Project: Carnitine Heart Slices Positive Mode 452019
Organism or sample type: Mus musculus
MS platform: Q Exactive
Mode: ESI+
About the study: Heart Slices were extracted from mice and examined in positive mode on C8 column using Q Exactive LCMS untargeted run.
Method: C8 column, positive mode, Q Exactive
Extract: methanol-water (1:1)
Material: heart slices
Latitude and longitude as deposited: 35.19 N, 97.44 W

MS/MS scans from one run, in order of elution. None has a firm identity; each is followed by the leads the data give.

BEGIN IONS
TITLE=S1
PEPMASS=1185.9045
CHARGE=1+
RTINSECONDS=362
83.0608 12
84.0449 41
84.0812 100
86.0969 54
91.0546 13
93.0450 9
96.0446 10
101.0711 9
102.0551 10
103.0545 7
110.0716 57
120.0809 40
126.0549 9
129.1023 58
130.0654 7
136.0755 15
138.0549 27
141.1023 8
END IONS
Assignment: Small ions: 130.0654 C9H8N+, 120.0809 C8H10N+, 103.0545 C8H7+, 102.0551 C4H8NO2+, 101.0711 C4H9N2O+, 93.0450 C5H5N2+, 91.0546 C7H7+, 86.0969 C5H12N+, 84.0812 C5H10N+, 84.0449 C4H6NO+, 83.0608 C4H7N2+.

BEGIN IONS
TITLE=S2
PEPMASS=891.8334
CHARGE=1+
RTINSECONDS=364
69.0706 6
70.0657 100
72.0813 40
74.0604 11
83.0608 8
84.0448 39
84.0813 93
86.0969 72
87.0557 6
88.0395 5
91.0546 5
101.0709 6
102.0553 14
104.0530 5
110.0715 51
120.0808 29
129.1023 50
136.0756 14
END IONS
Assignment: Small ions: 120.0808 C8H10N+, 102.0553 C4H8NO2+, 101.0709 C4H9N2O+, 91.0546 C7H7+, 88.0395 C3H6NO2+, 87.0557 C3H7N2O+, 86.0969 C5H12N+, 84.0813 C5H10N+, 84.0448 C4H6NO+, 83.0608 C4H7N2+, 74.0604 C3H8NO+, 72.0813 C4H10N+, 70.0657 C4H8N+, 69.0706 C5H9+.

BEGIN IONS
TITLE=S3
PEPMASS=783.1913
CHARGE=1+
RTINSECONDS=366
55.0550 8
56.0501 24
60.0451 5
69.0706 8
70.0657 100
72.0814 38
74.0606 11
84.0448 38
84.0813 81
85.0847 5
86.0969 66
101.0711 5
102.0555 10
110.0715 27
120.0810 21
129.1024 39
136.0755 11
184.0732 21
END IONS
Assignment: Small ions: 120.0810 C8H10N+, 102.0555 C4H8NO2+, 86.0969 C5H12N+, 84.0813 C5H10N+, 84.0448 C4H6NO+, 74.0606 C3H8NO+, 72.0814 C4H10N+, 70.0657 C4H8N+, 69.0706 C5H9+, 56.0501 C3H6N+, 55.0550 C4H7+.

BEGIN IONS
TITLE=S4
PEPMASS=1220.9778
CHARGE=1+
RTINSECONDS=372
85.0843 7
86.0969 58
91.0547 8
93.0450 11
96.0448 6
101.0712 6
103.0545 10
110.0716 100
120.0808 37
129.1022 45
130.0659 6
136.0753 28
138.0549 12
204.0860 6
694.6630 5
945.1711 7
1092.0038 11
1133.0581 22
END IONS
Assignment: Small ions: 130.0659 C9H8N+, 120.0808 C8H10N+, 103.0545 C8H7+, 101.0712 C4H9N2O+, 96.0448 C5H6NO+, 93.0450 C5H5N2+, 91.0547 C7H7+, 86.0969 C5H12N+.
